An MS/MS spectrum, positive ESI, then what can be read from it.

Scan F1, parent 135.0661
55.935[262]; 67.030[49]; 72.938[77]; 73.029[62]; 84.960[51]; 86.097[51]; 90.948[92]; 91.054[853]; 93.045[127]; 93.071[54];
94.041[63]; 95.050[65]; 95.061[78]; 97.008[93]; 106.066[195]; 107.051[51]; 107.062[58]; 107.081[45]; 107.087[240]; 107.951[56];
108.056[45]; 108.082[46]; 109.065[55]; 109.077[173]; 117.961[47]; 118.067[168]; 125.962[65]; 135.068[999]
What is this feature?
C6H7N4+; most likely C6H6N4 as [M+H]+. No structure assigned. Retention 15 s.

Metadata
Organism: Mus musculus
Instrument: Q-Exactive
Preparation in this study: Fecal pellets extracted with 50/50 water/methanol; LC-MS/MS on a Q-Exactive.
Sample: latitude and longitude as deposited: 32.84 N, 117.26 W; treatment: room air control; genotype: LDLR knockout; setting: On counter; medium: high-fat diet; time: collection 13; dose: 6 weeks; material: feces; cage: 8; extract: 50/50 water/methanol
Study: Mouse Fecal Metabolites
MassIVE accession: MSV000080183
